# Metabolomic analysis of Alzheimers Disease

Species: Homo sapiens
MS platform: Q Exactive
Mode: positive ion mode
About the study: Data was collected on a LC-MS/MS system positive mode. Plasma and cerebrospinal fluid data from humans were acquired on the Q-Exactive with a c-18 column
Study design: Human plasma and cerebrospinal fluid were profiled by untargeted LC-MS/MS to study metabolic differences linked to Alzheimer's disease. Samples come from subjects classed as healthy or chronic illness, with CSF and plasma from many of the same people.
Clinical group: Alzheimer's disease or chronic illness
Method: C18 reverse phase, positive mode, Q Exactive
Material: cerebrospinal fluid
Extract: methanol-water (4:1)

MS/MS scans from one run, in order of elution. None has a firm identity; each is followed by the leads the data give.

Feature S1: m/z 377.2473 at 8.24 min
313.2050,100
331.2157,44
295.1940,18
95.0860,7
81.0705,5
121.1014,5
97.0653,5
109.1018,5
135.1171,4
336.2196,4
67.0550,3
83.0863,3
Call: Small ions: 121.1014 C9H13+, 97.0653 C6H9O+, 95.0860 C7H11+, 81.0705 C6H9+. No formula scored well. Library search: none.

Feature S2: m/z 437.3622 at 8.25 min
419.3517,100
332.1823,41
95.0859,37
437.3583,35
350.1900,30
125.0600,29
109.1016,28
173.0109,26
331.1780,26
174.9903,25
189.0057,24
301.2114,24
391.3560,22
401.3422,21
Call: Ion formula probably C27H49O4+.

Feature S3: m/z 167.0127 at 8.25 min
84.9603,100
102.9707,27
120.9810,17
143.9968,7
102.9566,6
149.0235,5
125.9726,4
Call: Likely inorganic or metal-containing ion. Confidence 0.80.

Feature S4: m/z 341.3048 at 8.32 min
341.3050,100 C21H41O3+ precursor
57.0707,59 C4H9+
71.0862,53 C5H11+
85.1017,34 C6H13+
95.0860,29 C7H11+
81.0705,18 C6H9+
57.0343,18 C3H5O+
109.1015,15 C8H13+
97.1016,15 C7H13+
83.0861,14 C6H11+
69.0706,12 C5H9+
67.0549,9 C5H7+
123.1170,6 C9H15+
285.2784,6
Call: Probably MG 18:0, C21H42O4, as [M+H-H2O]+. Confidence 0.81.

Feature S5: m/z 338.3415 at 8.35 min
338.3416,100 C22H44NO+ precursor
83.0861,75 C6H11+
97.1016,70 C7H13+
69.0705,57 C5H9+
57.0707,53 C4H9+
95.0861,47 C7H11+
111.1171,39 C8H15+
81.0704,38 C6H9+
321.3148,37
71.0862,36 C5H11+
135.1169,34 C10H15+
303.3045,34
100.0762,27 C5H10NO+
121.1013,26 C9H13+
Call: A weak lead: FA 22:1 amide, C22H43NO, [M+H]+. Confidence 0.58.

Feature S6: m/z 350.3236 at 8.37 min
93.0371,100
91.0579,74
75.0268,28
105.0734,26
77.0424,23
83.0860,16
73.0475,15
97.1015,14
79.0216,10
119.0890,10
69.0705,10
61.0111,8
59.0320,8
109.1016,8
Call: Small ions: 109.1016 C8H13+, 97.1015 C7H13+, 83.0860 C6H11+, 69.0705 C5H9+. No formula scored well. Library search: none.

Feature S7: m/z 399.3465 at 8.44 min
95.0860,100 C7H11+
81.0705,73 C6H9+
57.0707,71 C4H9+
71.0862,65 C5H11+
83.0861,62 C6H11+
109.1015,59 C8H13+
363.3259,54 C24H43O2+ (loss of 2 H2O)
97.1018,46 C7H13+
135.1169,45 C10H15+
67.0549,45 C5H7+
378.7915,41
399.3467,38 C24H47O4+ precursor
85.1018,38 C6H13+
69.0706,35 C5H9+
Call: Tentatively Tetracosanedioic acid, O=C(O)CCCCCCCCCCCCCCCCCCCCCCC(=O)O or a related isomer (C24H46O4, [M+H]+). Class: Fatty Acyls. Confidence 0.50.
Chance of each structure for C24H46O4 [M+H]+: Tetracosanedioic acid, O=C(O)CCCCCCCCCCCCCCCCCCCCCCC(=O)O, p=0.50; not listed, p=0.50

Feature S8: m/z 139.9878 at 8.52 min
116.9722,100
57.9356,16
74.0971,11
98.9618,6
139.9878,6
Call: Likely inorganic or metal-containing ion. Confidence 0.80.

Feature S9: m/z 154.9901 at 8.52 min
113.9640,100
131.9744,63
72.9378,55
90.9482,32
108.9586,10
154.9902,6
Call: Likely inorganic or metal-containing ion. Confidence 0.80.

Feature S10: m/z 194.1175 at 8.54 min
194.1177,100 C11H16NO2+ precursor
135.0442,64 C8H7O2+ (loss of C3H9N)
58.0659,18 C3H8N+ (loss of C8H8O2)
111.9687,6
129.9792,5
107.0495,3 C7H7O+ (loss of C4H9NO)
Call: [M]+ of C11H16NO2; best candidate, uncertain: (4-carboxyphenyl)methyl-trimethylazanium, C[N+](C)(C)Cc1ccc(C(=O)O)cc1. Confidence 0.58.
Chance of each structure for C11H16NO2 [M]+: (4-carboxyphenyl)methyl-trimethylazanium, C[N+](C)(C)Cc1ccc(C(=O)O)cc1, p=0.58; (3-carboxyphenyl)methyl-trimethylazanium, C[N+](C)(C)Cc1cccc(C(=O)O)c1, p=0.06; not listed, p=0.36

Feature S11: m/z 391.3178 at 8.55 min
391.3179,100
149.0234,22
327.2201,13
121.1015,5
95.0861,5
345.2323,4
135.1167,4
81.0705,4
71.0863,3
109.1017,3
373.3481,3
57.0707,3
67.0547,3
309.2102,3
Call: Composition C23H44NaO3+; not identified further. Another ion of the same compound would help confirm this.

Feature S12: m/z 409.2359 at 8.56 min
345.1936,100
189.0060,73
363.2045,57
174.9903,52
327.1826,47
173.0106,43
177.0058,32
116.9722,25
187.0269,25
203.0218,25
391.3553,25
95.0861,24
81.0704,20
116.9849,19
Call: Reads as calcium adduct ion (CaC18H38N2O4Na+). Confidence 0.69.

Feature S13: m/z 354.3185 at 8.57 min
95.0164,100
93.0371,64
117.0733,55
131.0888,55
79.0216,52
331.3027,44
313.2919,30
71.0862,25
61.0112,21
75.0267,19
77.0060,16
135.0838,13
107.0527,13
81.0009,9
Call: Small ions: 71.0862 C5H11+. No formula scored well. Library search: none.

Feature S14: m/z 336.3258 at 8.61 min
319.2993,100
95.0860,93 C7H11+
81.0705,77 C6H9+
336.3259,68 C22H42NO+ precursor
83.0861,61 C6H11+
69.0706,57 C5H9+
97.1016,57 C7H13+
109.1015,56 C8H13+
301.2887,44
67.0549,35 C5H7+
123.1169,34 C9H15+
121.1014,26 C9H13+
135.1168,24 C10H15+
111.1172,23 C8H15+
Call: Composition C22H42NO+; not identified further. Confidence 0.99.

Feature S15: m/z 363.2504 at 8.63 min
363.2506,100 C20H36NaO4+ precursor
251.1254,36 C12H20NaO4+ (loss of C8H16)
139.0001,18 C4H4NaO4+
149.0235,13
57.0708,11 C4H9+
95.0860,3 C7H11+
67.0549,2 C5H7+
211.8705,2
81.0705,2 C6H9+
Call: [M+Na]+ of C20H36O4; best candidate, uncertain: Bis(2-ethylhexyl), CCCCC(CC)COC(=O)C=CC(=O)OCC(CC)CCCC. Class: Fatty Acyls. Confidence 0.68.
Chance of each structure for C20H36O4 [M+Na]+: Bis(2-ethylhexyl), CCCCC(CC)COC(=O)C=CC(=O)OCC(CC)CCCC, p=0.68; 2-Butenedioic acid (2Z)-, dioctyl ester, CCCCCCCCOC(=O)C=CC(=O)OCCCCCCCC, p=0.11; bis(6-methylheptyl) (Z)-but-2-enedioate, CC(C)CCCCCOC(=O)C=CC(=O)OCCCCCC(C)C, p=0.08; not listed, p=0.13
